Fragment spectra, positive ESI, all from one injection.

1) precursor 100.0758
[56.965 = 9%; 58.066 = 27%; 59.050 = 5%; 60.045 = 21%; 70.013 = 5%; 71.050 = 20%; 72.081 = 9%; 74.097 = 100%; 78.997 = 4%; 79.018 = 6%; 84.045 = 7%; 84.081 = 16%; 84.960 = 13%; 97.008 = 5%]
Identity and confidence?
Losses from the precursor: C2H2O to 58.066. Fragment formulas: 72.081 C4H10N+, 71.050 C4H7O+, 60.045 C2H6NO+, 58.066 C3H8N+. The ion is C5H10NO+. Some main peaks are unassigned, so the spectrum may be mixed. It comes off at 37 s.

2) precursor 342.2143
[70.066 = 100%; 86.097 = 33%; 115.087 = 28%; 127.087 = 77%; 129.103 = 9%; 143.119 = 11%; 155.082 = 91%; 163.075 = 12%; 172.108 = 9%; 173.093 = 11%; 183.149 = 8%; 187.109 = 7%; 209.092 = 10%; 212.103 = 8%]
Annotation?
Likely formula C15H27N5O4 ([M+H]+, ion C15H28N5O4+). Confidence 0.88. It comes off at 37 s.

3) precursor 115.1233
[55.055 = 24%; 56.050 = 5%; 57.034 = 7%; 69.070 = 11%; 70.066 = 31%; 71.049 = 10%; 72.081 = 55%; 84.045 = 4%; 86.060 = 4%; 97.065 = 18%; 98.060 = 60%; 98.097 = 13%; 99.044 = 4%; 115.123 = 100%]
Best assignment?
Losses from the precursor: NH3 to 98.097, C2H7N to 70.066. The ion is C6H15N2+. Confidence 1.00. It comes off at 38 s.

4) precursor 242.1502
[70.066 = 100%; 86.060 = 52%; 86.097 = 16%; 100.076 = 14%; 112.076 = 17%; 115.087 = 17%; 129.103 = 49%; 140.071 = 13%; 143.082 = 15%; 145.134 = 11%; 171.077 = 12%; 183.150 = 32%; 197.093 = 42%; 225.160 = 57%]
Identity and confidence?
Losses from the precursor: C2H7N to 197.093. Tentative composition C11H20N3O3+. Confidence 0.75. It comes off at 38 s.

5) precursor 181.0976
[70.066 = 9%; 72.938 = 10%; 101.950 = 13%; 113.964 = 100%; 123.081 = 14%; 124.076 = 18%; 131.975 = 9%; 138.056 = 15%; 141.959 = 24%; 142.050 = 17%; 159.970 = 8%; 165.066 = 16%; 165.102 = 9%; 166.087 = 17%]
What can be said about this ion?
The ion is C9H13N2O2+. A better scan would help confirm this. Some main peaks are unassigned, so the spectrum may be mixed. It comes off at 38 s.

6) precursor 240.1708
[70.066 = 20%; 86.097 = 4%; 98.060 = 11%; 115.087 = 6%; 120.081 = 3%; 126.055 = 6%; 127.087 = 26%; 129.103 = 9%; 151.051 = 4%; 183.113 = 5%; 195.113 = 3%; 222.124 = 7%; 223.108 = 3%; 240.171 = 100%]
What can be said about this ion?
Losses from the precursor: C2H7N to 195.113. Main product ions: 127.087 C6H11N2O+, 70.066 C4H8N+. Tentative composition C12H22N3O2+. Confidence 0.69. It comes off at 39 s.

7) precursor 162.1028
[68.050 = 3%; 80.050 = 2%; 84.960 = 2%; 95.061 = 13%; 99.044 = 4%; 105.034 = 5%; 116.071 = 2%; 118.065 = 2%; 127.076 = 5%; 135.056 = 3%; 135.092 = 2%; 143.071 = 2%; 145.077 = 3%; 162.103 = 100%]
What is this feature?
Losses from the precursor: NH3 to 145.077, HCN to 135.092. The ion is C9H12N3+. A better scan would help confirm this. It comes off at 39 s.

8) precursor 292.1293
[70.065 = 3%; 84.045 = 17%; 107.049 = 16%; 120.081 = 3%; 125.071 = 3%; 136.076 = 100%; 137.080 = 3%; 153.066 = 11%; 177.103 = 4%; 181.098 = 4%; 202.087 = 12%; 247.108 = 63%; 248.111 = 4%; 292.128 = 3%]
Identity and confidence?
Losses from the precursor: CH3NO to 247.108. Fragment formulas: 247.108 C13H15N2O3+, 136.076 C8H10NO+, 84.045 C4H6NO+. Tentative composition C14H18N3O4+. Confidence 0.76. It comes off at 40 s.

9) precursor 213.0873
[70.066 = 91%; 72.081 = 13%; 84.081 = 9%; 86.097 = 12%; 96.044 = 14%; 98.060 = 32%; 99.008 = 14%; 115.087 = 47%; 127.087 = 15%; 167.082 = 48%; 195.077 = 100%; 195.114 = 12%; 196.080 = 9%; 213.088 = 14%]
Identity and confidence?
Losses from the precursor: H2O to 195.077, CH2O2 to 167.082, C3H2O3 to 127.087. Tentatively 4-oxo-4-[(2-oxopiperidin-3-yl)amino]but-2-enoic acid, O=C(O)C=CC(=O)NC1CCCNC1=O or a related isomer (C9H12N2O4, [M+H]+). Confidence 0.51. It comes off at 40 s.
Chance of each structure for C9H12N2O4 [M+H]+: 0.20 4-oxo-4-[(2-oxopiperidin-3-yl)amino]but-2-enoic acid, O=C(O)C=CC(=O)NC1CCCNC1=O; 0.80 other

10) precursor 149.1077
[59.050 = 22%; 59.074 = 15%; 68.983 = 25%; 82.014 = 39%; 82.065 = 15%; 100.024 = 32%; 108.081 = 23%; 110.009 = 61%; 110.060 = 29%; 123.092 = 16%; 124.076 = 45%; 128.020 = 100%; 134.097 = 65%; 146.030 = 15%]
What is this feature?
The ion is C9H13N2+. A better scan would help confirm this. Some main peaks are unassigned, so the spectrum may be mixed. It comes off at 40 s.

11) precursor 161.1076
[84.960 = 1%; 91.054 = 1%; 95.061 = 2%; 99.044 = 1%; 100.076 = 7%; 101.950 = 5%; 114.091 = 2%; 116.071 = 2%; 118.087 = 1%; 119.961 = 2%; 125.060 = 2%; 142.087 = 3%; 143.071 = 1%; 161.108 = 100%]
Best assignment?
The ion is C10H13N2+. A better scan would help confirm this. It comes off at 42 s.

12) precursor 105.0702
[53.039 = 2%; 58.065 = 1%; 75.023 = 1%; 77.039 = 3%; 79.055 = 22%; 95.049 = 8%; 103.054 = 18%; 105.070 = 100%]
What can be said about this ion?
Losses from the precursor: C2H4 to 77.039. The ion is C8H9+. It comes off at 42 s.

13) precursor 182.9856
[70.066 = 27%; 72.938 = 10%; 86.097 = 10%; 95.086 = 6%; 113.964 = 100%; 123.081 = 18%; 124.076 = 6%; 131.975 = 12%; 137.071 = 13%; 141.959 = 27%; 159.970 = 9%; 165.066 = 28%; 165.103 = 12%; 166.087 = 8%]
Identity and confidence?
Probably not a sample metabolite as such: iron adduct ion, FeC5H7N2O2+. Confidence 0.70. It comes off at 43 s.

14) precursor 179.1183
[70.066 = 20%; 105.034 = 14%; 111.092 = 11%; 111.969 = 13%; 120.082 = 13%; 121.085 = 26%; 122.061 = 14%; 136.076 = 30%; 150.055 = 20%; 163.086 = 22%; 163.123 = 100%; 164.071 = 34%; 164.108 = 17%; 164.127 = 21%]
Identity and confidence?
Main product ions: 163.086 C9H11N2O+, 136.076 C8H10NO+, 122.061 C7H8NO+, 120.082 C8H10N+, 105.034 C7H5O+, 70.066 C4H8N+. Tentative composition C10H15N2O+. It comes off at 44 s.

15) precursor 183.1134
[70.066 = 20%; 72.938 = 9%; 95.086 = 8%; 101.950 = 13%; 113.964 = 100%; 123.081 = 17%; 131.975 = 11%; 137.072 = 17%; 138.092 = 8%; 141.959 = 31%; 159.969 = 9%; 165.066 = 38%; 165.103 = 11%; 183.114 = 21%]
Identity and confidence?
Losses from the precursor: H2O to 165.103, C2H6O to 137.072. Tentative composition C9H15N2O2+. A better scan would help confirm this. Some main peaks are unassigned, so the spectrum may be mixed. It comes off at 44 s.

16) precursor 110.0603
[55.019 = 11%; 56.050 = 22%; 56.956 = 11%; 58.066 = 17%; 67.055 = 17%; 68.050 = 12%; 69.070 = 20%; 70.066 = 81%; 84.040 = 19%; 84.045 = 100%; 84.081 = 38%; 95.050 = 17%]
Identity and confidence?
Losses from the precursor: C2H2O to 68.050, HNCO to 67.055. Fragments: 84.045 C4H6NO+, 68.050 C4H6N+, 67.055 C5H7+, 56.050 C3H6N+. Likely formula C6H7NO ([M+H]+, ion C6H8NO+). Confidence 0.72. It comes off at 44 s.
Chance of each structure for C6H7NO [M+H]+: 0.21 1-isocyanato-3-methylbut-1-yne, CC(C)C#CN=C=O; 0.15 3,4-dihydroazepin-2-one, O=C1CCC=CC=N1; 0.06 8H-1,4-oxazocine, C1=CCOC=CN=C1; 0.58 other

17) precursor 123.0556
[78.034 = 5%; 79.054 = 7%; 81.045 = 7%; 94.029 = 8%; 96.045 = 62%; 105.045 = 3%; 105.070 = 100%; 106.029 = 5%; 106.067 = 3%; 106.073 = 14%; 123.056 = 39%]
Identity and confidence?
Losses from the precursor: HCN to 96.045. Likely formula C6H6N2O ([M+H]+, ion C6H7N2O+). It comes off at 45 s.

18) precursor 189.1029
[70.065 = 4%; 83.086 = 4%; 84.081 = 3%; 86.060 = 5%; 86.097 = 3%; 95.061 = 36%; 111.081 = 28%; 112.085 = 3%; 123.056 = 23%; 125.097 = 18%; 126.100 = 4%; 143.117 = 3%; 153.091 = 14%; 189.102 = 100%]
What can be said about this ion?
Assigned ions: 123.056 C6H7N2O+, 111.081 C7H11O+, 95.061 C5H7N2+, 86.060 C4H8NO+. Tentative composition C11H13N2O+. Confidence 0.55. It comes off at 46 s.

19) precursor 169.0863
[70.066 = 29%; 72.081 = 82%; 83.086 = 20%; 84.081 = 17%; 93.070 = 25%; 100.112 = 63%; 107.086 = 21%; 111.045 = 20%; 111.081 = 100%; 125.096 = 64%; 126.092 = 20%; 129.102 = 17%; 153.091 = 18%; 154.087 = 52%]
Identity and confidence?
Losses from the precursor: CO2 to 125.096, C3H2O3 to 83.086. Low-mass fragments fit 125.096 C8H13O+, 111.081 C7H11O+, 111.045 C6H7O2+, 107.086 C8H11+, 93.070 C7H9+, 83.086 C6H11+. No formula scored well. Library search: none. It comes off at 46 s.

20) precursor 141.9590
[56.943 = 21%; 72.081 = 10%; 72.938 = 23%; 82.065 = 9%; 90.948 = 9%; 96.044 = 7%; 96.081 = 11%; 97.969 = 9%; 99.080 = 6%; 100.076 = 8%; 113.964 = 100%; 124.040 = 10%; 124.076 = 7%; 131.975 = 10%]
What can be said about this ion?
Probably not a sample metabolite as such: iron adduct ion, FeC3H4NO2+. Confidence 0.97. It comes off at 47 s.

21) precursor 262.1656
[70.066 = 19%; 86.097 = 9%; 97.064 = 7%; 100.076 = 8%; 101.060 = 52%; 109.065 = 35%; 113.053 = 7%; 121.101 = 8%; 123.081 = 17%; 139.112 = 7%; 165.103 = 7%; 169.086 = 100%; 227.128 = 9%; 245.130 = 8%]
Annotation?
Likely formula C12H20O5 ([M+NH4]+, ion C12H24NO5+). Confidence 0.85. It comes off at 47 s.

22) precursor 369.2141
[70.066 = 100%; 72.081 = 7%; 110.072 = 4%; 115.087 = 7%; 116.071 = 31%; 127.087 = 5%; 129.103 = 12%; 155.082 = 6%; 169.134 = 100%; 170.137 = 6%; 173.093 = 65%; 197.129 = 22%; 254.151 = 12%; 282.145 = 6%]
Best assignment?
Likely Pro-Val-Gly-Pro, CC(C)C(NC(=O)C1CCCN1)C(=O)NCC(=O)N1CCCC1C(=O)O or a close isomer (C17H28N4O5, [M+H]+). Confidence 0.73. It comes off at 48 s.
Chance of each structure for C17H28N4O5 [M+H]+: 0.73 Pro-Val-Gly-Pro, CC(C)C(NC(=O)C1CCCN1)C(=O)NCC(=O)N1CCCC1C(=O)O; 0.27 other

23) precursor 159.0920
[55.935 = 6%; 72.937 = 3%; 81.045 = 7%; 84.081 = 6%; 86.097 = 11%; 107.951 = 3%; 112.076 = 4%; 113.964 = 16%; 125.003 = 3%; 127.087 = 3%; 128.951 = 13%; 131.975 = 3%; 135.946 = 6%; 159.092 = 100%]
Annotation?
Losses from the precursor: C6H6 to 81.045. Likely formula C10H10N2 ([M+H]+, ion C10H11N2+). It comes off at 49 s.

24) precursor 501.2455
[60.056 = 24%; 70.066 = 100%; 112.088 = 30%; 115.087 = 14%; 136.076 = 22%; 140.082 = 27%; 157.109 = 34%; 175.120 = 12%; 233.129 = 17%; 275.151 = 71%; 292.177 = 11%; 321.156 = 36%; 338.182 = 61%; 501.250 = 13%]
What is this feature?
Tentatively Arg-Tyr-Tyr, NC(N)=NCCCC(N)C(=O)NC(Cc1ccc(O)cc1)C(=O)NC(Cc1ccc(O)cc1)C(=O)O or a related isomer (C24H32N6O6, [M+H]+). Confidence 0.53. It comes off at 50 s.
Chance of each structure for C24H32N6O6 [M+H]+: 0.53 Arg-Tyr-Tyr, NC(N)=NCCCC(N)C(=O)NC(Cc1ccc(O)cc1)C(=O)NC(Cc1ccc(O)cc1)C(=O)O; 0.47 other

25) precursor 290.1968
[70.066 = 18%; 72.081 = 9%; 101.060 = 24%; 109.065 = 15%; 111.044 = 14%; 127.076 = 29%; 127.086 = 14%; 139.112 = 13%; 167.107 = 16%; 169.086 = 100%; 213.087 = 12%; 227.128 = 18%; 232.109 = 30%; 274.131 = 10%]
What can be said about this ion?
Peaks explained: 127.076 C7H11O2+, 101.060 C5H9O2+. Tentative composition C14H28NO5+. Some main peaks are unassigned, so the spectrum may be mixed. It comes off at 51 s.

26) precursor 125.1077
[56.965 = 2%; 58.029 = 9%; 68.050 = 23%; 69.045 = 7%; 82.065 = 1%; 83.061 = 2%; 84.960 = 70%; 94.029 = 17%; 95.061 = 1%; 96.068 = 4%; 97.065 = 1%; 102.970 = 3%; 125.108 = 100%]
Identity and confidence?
Tentative composition C7H13N2+. A better scan would help confirm this. It comes off at 51 s.

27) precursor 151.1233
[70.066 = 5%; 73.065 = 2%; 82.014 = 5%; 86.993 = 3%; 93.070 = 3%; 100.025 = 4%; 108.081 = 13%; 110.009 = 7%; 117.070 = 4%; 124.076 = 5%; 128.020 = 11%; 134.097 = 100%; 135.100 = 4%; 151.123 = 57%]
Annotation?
Losses from the precursor: NH3 to 134.097. The ion is C9H15N2+. A better scan would help confirm this. Confidence 0.95. It comes off at 52 s.

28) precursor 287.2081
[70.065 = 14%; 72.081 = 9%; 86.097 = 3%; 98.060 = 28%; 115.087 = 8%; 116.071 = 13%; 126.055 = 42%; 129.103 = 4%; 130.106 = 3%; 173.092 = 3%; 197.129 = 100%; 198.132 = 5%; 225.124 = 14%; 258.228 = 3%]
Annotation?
Tentative composition C13H27N4O3+. Confidence 0.68. It comes off at 53 s.

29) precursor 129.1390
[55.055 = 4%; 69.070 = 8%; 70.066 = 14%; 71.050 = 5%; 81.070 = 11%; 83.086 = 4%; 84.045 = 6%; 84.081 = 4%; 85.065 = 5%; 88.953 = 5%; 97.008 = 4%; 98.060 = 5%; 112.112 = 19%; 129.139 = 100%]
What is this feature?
Losses from the precursor: NH3 to 112.112, C2H7N to 84.081, C3H9N to 70.066. Likely formula C7H16N2 ([M+H]+, ion C7H17N2+). Confidence 0.86. It comes off at 54 s.

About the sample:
Sample origin: Homo sapiens
Acquired on: Q Exactive
Material: tooth crown (enamel and dentin)
Treatment: peroxymonosulfate bleaching
Method: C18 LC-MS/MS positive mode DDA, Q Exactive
Study: phase 3 300 human teeth samples
Tags: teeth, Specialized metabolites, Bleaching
